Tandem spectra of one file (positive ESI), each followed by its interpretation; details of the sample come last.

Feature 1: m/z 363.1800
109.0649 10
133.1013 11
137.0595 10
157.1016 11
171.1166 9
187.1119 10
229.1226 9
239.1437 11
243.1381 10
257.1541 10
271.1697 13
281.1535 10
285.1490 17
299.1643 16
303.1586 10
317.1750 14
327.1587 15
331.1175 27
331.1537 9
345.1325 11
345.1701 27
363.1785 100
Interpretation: C20H27O6+; most likely C20H26O6 as [M+H]+. No structure assigned. (p = 0.83). It comes off at 7.8 min.
Fragment ions: 363.1785 C20H27O6+ (precursor) | 345.1701 C20H25O5+ (H2O lost) | 331.1537 C19H23O5+ (CH4O lost) | 327.1587 C20H23O4+ (2 H2O lost) | 317.1750 C19H25O4+ (CH2O2 lost) | 303.1586 C18H23O4+ (C2H4O2 lost) | 299.1643 C19H23O3+ (CH2O2 + H2O lost) | 285.1490 C18H21O3+ (C2H6O3 lost) | 281.1535 C19H21O2+ (CH6O4 lost) | 271.1697 C18H23O2+ (C2H4O4 lost) | 257.1541 C17H21O2+ (C3H6O4 lost) | 243.1381 C16H19O2+ (C4H8O4 lost) | 239.1437 C17H19O+ (C3H8O5 lost) | 229.1226 C15H17O2+ (C5H10O4 lost) | 187.1119 C13H15O+ (C7H12O5 lost) | 171.1166 C13H15+ (C7H12O6 lost) | 157.1016 C12H13+ | 137.0595 C8H9O2+ | 133.1013 C10H13+ | 109.0649 C7H9O+

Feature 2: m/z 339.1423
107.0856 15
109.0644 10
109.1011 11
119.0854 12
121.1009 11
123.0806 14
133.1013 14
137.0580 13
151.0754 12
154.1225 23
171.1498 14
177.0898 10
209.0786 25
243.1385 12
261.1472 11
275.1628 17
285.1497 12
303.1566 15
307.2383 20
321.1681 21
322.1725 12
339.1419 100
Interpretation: Best ion formula, uncertain: C15H24NaO7+. A better scan would help confirm this. (p = 0.79). It comes off at 7.8 min.
Fragment ions: 339.1419 C15H24NaO7+ (precursor) | 261.1472 C14H22NaO3+ (CH2O4 lost) | 209.0786 C9H14NaO4+ (C6H10O3 lost) | 151.0754 C9H11O2+ (C6H13NaO5 lost) | 137.0580 C6H10NaO2+ | 133.1013 C10H13+ | 121.1009 C9H13+ | 119.0854 C9H11+ | 109.1011 C8H13+ | 109.0644 C7H9O+ | 107.0856 C8H11+

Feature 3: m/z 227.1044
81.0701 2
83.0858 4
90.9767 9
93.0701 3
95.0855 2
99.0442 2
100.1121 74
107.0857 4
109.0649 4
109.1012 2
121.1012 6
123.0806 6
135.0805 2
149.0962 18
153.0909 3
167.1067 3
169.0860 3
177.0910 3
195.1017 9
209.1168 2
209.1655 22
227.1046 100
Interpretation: Composition C13H16NaO2+; not identified further. This ion alone may not settle the call. It comes off at 7.9 min.

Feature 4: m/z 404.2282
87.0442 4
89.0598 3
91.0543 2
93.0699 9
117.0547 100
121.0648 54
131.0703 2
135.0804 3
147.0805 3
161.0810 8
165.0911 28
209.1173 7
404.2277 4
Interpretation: [M+NH4]+ of C19H30O8; best candidate, uncertain: COC(=O)COCCOCCOCCOCCOCCOc1ccccc1. (p = 0.69). It comes off at 7.9 min.
Fragment ions: 404.2277 C19H34NO8+ (precursor) | 209.1173 C12H17O3+ (C7H17NO5 lost) | 165.0911 C10H13O2+ | 161.0810 C7H13O4+ | 121.0648 C8H9O+ | 117.0547 C5H9O3+ | 93.0699 C7H9+ | 87.0442 C4H7O2+
Ranked candidates for C19H30O8 [M+NH4]+: COC(=O)COCCOCCOCCOCCOCCOc1ccccc1: 0.69 | something else: 0.31

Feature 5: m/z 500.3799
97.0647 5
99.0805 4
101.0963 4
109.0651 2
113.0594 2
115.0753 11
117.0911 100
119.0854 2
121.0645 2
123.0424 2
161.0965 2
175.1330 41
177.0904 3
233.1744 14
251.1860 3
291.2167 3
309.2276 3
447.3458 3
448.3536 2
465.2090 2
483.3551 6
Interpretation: Likely PPG (8), CC(O)COC(C)COC(C)COC(C)COC(C)COC(C)COC(C)COC(C)CO (C24H50O9, [M+NH4]+). Likely class: Organooxygen compounds. (p = 0.75). It comes off at 7.7 min.
Fragment ions: 233.1744 C12H25O4+ | 175.1330 C9H19O3+ | 117.0911 C6H13O2+ | 115.0753 C6H11O2+ | 97.0647 C6H9O+
Ranked candidates for C24H50O9 [M+NH4]+: PPG (8), CC(O)COC(C)COC(C)COC(C)COC(C)COC(C)COC(C)COC(C)CO: 0.75 | OCCCOCCCOCCCOCCCOCCCOCCCOCCCOCCCO: 0.05 | CC(O)COC(C)COC(C)COC(C)COCC(C)OCC(C)OCC(C)OCC(C)O: 0.04 | something else: 0.16

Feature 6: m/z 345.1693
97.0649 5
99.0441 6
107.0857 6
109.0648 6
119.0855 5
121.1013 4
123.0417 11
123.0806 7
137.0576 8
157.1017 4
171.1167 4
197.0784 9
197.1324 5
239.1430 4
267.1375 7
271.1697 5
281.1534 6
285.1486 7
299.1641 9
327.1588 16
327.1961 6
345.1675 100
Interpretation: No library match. Formula: undetermined. Losses from the precursor: H2O to 327.1588, CH2O2 to 299.1641, C2H4O2 to 285.1486, CH2O2 + H2O to 281.1534. Fragments with one fitting formula: 171.1167 C13H15+, 157.1017 C12H13+, 121.1013 C9H13+, 119.0855 C9H11+, 109.0648 C7H9O+, 107.0857 C8H11+, 99.0441 C5H7O2+, 97.0649 C6H9O+. It comes off at 7.8 min.

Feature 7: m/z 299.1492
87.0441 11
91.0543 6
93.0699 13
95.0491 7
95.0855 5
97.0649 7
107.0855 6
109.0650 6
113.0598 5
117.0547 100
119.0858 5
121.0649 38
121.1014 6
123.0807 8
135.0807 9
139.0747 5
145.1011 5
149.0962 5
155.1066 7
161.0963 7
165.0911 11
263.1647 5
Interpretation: C15H23O6+; most likely C15H22O6 as [M+H]+. No structure assigned. (p = 0.83). It comes off at 7.8 min.
Fragment ions: 165.0911 C10H13O2+ (C5H10O4 lost) | 161.0963 C11H13O+ (C4H10O5 lost) | 155.1066 C9H15O2+ (C6H8O4 lost) | 149.0962 C10H13O+ (C5H10O5 lost) | 145.1011 C11H13+ (C4H10O6 lost) | 139.0747 C8H11O2+ (C7H12O4 lost) | 135.0807 C9H11O+ (C6H12O5 lost) | 121.1014 C9H13+ (C6H10O6 lost) | 121.0649 C8H9O+ (C7H14O5 lost) | 119.0858 C9H11+ (C6H12O6 lost) | 117.0547 C5H9O3+ (C10H14O3 lost) | 113.0598 C6H9O2+ (C9H14O4 lost) | 109.0650 C7H9O+ (C8H14O5 lost) | 107.0855 C8H11+ (C7H12O6 lost) | 97.0649 C6H9O+ | 95.0855 C7H11+ | 95.0491 C6H7O+ | 93.0699 C7H9+ | 91.0543 C7H7+ | 87.0441 C4H7O2+

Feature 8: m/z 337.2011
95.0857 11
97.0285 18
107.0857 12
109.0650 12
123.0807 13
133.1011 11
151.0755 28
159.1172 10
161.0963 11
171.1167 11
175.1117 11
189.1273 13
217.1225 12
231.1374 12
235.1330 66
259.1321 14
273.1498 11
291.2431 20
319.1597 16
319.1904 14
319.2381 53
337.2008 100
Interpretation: Composition C19H29O5+; not identified further. A better scan would help confirm this. (p = 0.98). It comes off at 8.0 min.
Fragment ions: 337.2008 C19H29O5+ (precursor) | 319.1904 C19H27O4+ (H2O lost) | 235.1330 C14H19O3+ (C5H10O2 lost) | 231.1374 C15H19O2+ (C4H10O3 lost) | 217.1225 C14H17O2+ (C5H12O3 lost) | 189.1273 C13H17O+ (C6H12O4 lost) | 175.1117 C12H15O+ (C7H14O4 lost) | 171.1167 C13H15+ (C6H14O5 lost) | 161.0963 C11H13O+ (C8H16O4 lost) | 159.1172 C12H15+ (C7H14O5 lost) | 151.0755 C9H11O2+ (C10H18O3 lost) | 133.1011 C10H13+ | 109.0650 C7H9O+ | 107.0857 C8H11+ | 97.0285 C5H5O2+ | 95.0857 C7H11+

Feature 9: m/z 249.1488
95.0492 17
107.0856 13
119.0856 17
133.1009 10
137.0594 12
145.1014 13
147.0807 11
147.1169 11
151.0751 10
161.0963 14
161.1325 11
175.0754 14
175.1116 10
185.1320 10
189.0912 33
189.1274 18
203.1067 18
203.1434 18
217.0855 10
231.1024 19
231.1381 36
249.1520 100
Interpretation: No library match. Formula: undetermined. Losses from the precursor: H2O to 231.1381, CH2O2 to 203.1434, C2H6O to 203.1067, C2H4O2 to 189.1274. Fragments with one fitting formula: 161.1325 C12H17+, 147.1169 C11H15+, 145.1014 C11H13+, 133.1009 C10H13+, 119.0856 C9H11+, 107.0856 C8H11+, 95.0492 C6H7O+. It comes off at 7.8 min.

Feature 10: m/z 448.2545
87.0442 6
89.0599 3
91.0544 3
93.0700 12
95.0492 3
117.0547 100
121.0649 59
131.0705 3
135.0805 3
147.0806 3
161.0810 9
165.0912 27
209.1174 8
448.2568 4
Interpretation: Likely COC(=O)COCCOCCOCCOCCOCCOCCOc1ccccc1 (C21H34O9, [M+NH4]+). (p = 0.72). It comes off at 7.9 min.
Fragment ions: 448.2568 C21H38NO9+ (precursor) | 209.1174 C12H17O3+ (*CCOCCOCCOc1ccccc1) | 165.0912 C10H13O2+ (*CCOCCOc1ccccc1) | 161.0810 C7H13O4+ (*CCOCCOCC(=O)OC) | 121.0649 C8H9O+ (*CCOc1ccccc1) | 117.0547 C5H9O3+ (*CCOCC(=O)OC) | 93.0700 C7H9+ | 87.0442 C4H7O2+
Ranked candidates for C21H34O9 [M+NH4]+: COC(=O)COCCOCCOCCOCCOCCOCCOc1ccccc1: 0.72 | something else: 0.28

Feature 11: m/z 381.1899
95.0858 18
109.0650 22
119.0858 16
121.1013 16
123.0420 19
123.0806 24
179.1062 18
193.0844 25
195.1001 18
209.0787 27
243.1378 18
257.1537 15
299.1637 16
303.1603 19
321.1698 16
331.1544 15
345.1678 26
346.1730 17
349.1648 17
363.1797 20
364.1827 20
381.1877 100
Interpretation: C18H30NaO7+; most likely C18H30O7 as [M+Na]+. No structure assigned. A better scan would help confirm this. (p = 0.84). It comes off at 7.9 min.
Fragment ions: 381.1877 C18H30NaO7+ (precursor) | 321.1698 C18H25O5+ (H5NaO2 lost) | 303.1603 C18H23O4+ (H7NaO3 lost) | 257.1537 C17H21O2+ (CH9NaO5 lost) | 243.1378 C16H19O2+ (C2H11NaO5 lost) | 209.0787 C9H14NaO4+ (C9H16O3 lost) | 195.1001 C9H16NaO3+ (C9H14O4 lost) | 193.0844 C9H14NaO3+ (C9H16O4 lost) | 179.1062 C11H15O2+ | 123.0420 C5H8NaO2+ | 121.1013 C9H13+ | 119.0858 C9H11+ | 109.0650 C7H9O+ | 95.0858 C7H11+

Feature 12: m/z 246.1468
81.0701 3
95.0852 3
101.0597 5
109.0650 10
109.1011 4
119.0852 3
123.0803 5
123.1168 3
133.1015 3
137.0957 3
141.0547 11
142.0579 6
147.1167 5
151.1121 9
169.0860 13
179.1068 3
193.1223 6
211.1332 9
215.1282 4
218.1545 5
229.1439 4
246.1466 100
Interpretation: Best ion formula, uncertain: C13H21NNaO2+. (p = 0.75). It comes off at 8.0 min.
Fragment ions: 246.1466 C13H21NNaO2+ (precursor) | 229.1439 C13H20NNaO+• | 215.1282 C12H18NNaO+• | 193.1223 C12H17O2+ (CH4NNa lost) | 179.1068 C11H15O2+ (C2H6NNa lost) | 151.1121 C10H15O+ (C3H6NNaO lost) | 147.1167 C11H15+ (C2H6NNaO2 lost) | 137.0957 C9H13O+ (C4H8NNaO lost) | 133.1015 C10H13+ (C3H8NNaO2 lost) | 123.1168 C9H15+ (C4H6NNaO2 lost) | 119.0852 C9H11+ (C4H10NNaO2 lost) | 109.1011 C8H13+ (C5H8NNaO2 lost) | 109.0650 C7H9O+ (C6H12NNaO lost) | 101.0597 C5H9O2+ (C8H12NNa lost) | 95.0852 C7H11+ (C6H10NNaO2 lost) | 81.0701 C6H9+ (C7H12NNaO2 lost)

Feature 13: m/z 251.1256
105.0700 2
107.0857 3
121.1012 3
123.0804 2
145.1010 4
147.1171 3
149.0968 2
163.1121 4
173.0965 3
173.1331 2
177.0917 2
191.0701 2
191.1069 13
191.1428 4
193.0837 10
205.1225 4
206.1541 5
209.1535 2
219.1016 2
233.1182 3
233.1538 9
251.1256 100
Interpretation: C12H20NaO4+; most likely C12H20O4 as [M+Na]+. No structure assigned. (p = 0.88). It comes off at 8.0 min.
Fragment ions: 251.1256 C12H20NaO4+ (precursor) | 193.0837 C9H14NaO3+ (C3H6O lost) | 191.1069 C12H15O2+ (H5NaO2 lost) | 177.0917 C11H13O2+ (CH7NaO2 lost) | 173.0965 C12H13O+ (H7NaO3 lost) | 163.1121 C11H15O+ (CH5NaO3 lost) | 149.0968 C10H13O+ (C2H7NaO3 lost) | 147.1171 C11H15+ (CH5NaO4 lost) | 145.1010 C11H13+ (CH7NaO4 lost) | 121.1012 C9H13+ (C3H7NaO4 lost) | 107.0857 C8H11+ (C4H9NaO4 lost) | 105.0700 C8H9+ (C4H11NaO4 lost)

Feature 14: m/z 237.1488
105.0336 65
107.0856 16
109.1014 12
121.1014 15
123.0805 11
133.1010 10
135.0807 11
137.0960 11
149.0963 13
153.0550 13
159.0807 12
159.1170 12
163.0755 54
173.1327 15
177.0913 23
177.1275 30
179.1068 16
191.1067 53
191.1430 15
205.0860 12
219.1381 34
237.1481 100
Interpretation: C14H21O3+; most likely C14H20O3 as [M+H]+. No structure assigned. A better scan would help confirm this. (p = 0.84). It comes off at 7.8 min.
Fragment ions: 237.1481 C14H21O3+ (precursor) | 219.1381 C14H19O2+ (H2O lost) | 191.1430 C13H19O+ (CH2O2 lost) | 191.1067 C12H15O2+ (C2H6O lost) | 179.1068 C11H15O2+ (C3H6O lost) | 177.1275 C12H17O+ (C2H4O2 lost) | 177.0913 C11H13O2+ (C3H8O lost) | 173.1327 C13H17+ (CH2O2 + H2O lost) | 163.0755 C10H11O2+ (C4H10O lost) | 159.1170 C12H15+ (C2H6O3 lost) | 159.0807 C11H11O+ (C3H10O2 lost) | 153.0550 C8H9O3+ (C6H12 lost) | 149.0963 C10H13O+ (C4H8O2 lost) | 137.0960 C9H13O+ (C5H8O2 lost) | 135.0807 C9H11O+ (C5H10O2 lost) | 133.1010 C10H13+ (C4H8O3 lost) | 121.1014 C9H13+ (C5H8O3 lost) | 109.1014 C8H13+ (C6H8O3 lost) | 107.0856 C8H11+ (C6H10O3 lost) | 105.0336 C7H5O+ (C7H16O2 lost)

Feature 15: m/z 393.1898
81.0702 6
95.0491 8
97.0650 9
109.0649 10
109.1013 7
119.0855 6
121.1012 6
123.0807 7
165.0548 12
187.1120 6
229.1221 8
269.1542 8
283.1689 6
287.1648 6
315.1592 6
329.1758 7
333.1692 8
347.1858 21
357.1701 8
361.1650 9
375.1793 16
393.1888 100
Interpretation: Best ion formula, uncertain: C21H29O7+. (p = 0.56). It comes off at 7.9 min.
Fragment ions: 393.1888 C21H29O7+ (precursor) | 361.1650 C20H25O6+ (CH4O lost) | 357.1701 C21H25O5+ (2 H2O lost) | 347.1858 C20H27O5+ (CH2O2 lost) | 333.1692 C19H25O5+ (C2H4O2 lost) | 329.1758 C20H25O4+ (CH2O2 + H2O lost) | 315.1592 C19H23O4+ (C2H6O3 lost) | 287.1648 C18H23O3+ (C3H6O4 lost) | 283.1689 C19H23O2+ (C2H6O5 lost) | 269.1542 C18H21O2+ (C3H8O5 lost) | 229.1221 C15H17O2+ (C6H12O5 lost) | 187.1120 C13H15O+ | 165.0548 C9H9O3+ | 121.1012 C9H13+ | 119.0855 C9H11+ | 109.1013 C8H13+ | 109.0649 C7H9O+ | 97.0650 C6H9O+ | 95.0491 C6H7O+ | 81.0702 C6H9+

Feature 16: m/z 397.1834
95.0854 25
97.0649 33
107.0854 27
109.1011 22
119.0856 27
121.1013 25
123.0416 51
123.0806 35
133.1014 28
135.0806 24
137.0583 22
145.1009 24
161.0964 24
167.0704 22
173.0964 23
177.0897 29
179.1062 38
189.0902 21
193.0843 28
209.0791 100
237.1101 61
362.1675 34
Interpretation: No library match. Formula: undetermined. Fragments with one fitting formula: 167.0704 C9H11O3+, 145.1009 C11H13+, 135.0806 C9H11O+, 133.1014 C10H13+, 121.1013 C9H13+, 119.0856 C9H11+, 109.1011 C8H13+, 107.0854 C8H11+, 97.0649 C6H9O+, 95.0854 C7H11+. It comes off at 7.7 min.

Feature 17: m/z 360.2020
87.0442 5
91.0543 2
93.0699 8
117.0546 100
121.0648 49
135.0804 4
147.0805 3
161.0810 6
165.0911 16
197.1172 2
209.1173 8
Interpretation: Likely COC(=O)COCCOCCOCCOCCOc1ccccc1 (C17H26O7, [M+NH4]+). (p = 0.72). It comes off at 7.8 min.
Fragment ions: 209.1173 C12H17O3+ (*CCOCCOCCOc1ccccc1) | 165.0911 C10H13O2+ (*CCOCCOc1ccccc1) | 161.0810 C7H13O4+ (*CCOCCOCC(=O)OC) | 121.0648 C8H9O+ (*CCOc1ccccc1) | 117.0546 C5H9O3+ (*CCOCC(=O)OC) | 93.0699 C7H9+ | 87.0442 C4H7O2+
Ranked candidates for C17H26O7 [M+NH4]+: COC(=O)COCCOCCOCCOCCOc1ccccc1: 0.72 | something else: 0.28

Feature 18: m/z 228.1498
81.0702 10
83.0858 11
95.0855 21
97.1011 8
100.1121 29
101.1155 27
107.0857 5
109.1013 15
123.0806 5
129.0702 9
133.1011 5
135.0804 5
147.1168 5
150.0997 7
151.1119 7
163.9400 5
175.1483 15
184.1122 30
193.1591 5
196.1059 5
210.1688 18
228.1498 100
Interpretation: Composition C14H18N3+; not identified further. A better scan would help confirm this. (p = 0.91). It comes off at 7.9 min.
Fragment ions: 228.1498 C14H18N3+ (precursor) | 184.1122 C13H14N+ (CH4N2 lost) | 147.1168 C11H15+ (C3H3N3 lost) | 133.1011 C10H13+ (C4H5N3 lost) | 129.0702 C10H9+ (C4H9N3 lost) | 109.1013 C8H13+ (C6H5N3 lost) | 107.0857 C8H11+ (C6H7N3 lost) | 100.1121 C6H14N+ (C8H4N2 lost) | 97.1011 C7H13+ (C7H5N3 lost) | 95.0855 C7H11+ (C7H7N3 lost) | 83.0858 C6H11+ (C8H7N3 lost) | 81.0702 C6H9+ (C8H9N3 lost)

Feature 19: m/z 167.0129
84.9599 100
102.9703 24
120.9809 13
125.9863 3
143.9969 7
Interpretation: Likely inorganic or metal-containing ion. (p = 0.80). It comes off at 8.0 min.

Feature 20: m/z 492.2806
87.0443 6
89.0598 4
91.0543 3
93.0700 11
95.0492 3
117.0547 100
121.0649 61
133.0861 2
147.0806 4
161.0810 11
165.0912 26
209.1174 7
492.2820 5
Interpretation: [M+NH4]+ of C23H38O10; best candidate, uncertain: COC(=O)COCCOCCOCCOCCOCCOCCOCCOc1ccccc1. (p = 0.64). It comes off at 8.0 min.
Fragment ions: 492.2820 C23H42NO10+ (precursor) | 209.1174 C12H17O3+ | 165.0912 C10H13O2+ | 161.0810 C7H13O4+ | 147.0806 C10H11O+ | 121.0649 C8H9O+ | 117.0547 C5H9O3+ | 93.0700 C7H9+ | 89.0598 C4H9O2+ | 87.0443 C4H7O2+
Ranked candidates for C23H38O10 [M+NH4]+: COC(=O)COCCOCCOCCOCCOCCOCCOCCOc1ccccc1: 0.64 | O=C(O)CCOCCOCCOCCOCCOCCOCCOCCOc1ccccc1: 0.04 | something else: 0.32

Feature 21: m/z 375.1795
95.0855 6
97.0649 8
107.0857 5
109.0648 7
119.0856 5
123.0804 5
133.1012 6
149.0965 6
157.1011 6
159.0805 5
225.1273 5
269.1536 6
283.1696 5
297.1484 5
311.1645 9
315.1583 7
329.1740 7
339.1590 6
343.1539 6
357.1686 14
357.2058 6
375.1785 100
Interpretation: Best ion formula, uncertain: C21H27O6+. (p = 0.81). It comes off at 7.9 min.
Fragment ions: 375.1785 C21H27O6+ (precursor) | 343.1539 C20H23O5+ (CH4O lost) | 339.1590 C21H23O4+ (2 H2O lost) | 311.1645 C20H23O3+ (CH2O2 + H2O lost) | 297.1484 C19H21O3+ (C2H6O3 lost) | 283.1696 C19H23O2+ (C2H4O4 lost) | 269.1536 C18H21O2+ (C3H6O4 lost) | 225.1273 C16H17O+ (C5H10O5 lost) | 159.0805 C11H11O+ | 157.1011 C12H13+ | 149.0965 C10H13O+ | 133.1012 C10H13+ | 119.0856 C9H11+ | 109.0648 C7H9O+ | 107.0857 C8H11+ | 97.0649 C6H9O+ | 95.0855 C7H11+

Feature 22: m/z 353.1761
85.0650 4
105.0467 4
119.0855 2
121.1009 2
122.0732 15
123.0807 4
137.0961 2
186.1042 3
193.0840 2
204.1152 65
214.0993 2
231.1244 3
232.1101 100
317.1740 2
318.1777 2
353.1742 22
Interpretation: C16H31Cl2N2O2+; most likely C16H30Cl2N2O2 as [M+H]+. No structure assigned. (p = 0.85). It comes off at 8.0 min.
Fragment ions: 353.1742 C16H31Cl2N2O2+ (precursor) | 232.1101 C11H19ClNO2+ (C5H12ClN lost) | 204.1152 C10H19ClNO+ (C6H12ClNO lost) | 122.0732 C5H13ClN+ | 105.0467 C5H10Cl+
Ranked candidates for C16H30Cl2N2O2 [M+H]+: O=C(CCCCC(=O)NCCCCCCl)NCCCCCCl (in silico): 0.14 | something else: 0.86

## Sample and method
Source given for the study: environmental samples
MS platform: Q Exactive
Extract: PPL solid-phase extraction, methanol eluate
Setting: dark incubation experiment
Material: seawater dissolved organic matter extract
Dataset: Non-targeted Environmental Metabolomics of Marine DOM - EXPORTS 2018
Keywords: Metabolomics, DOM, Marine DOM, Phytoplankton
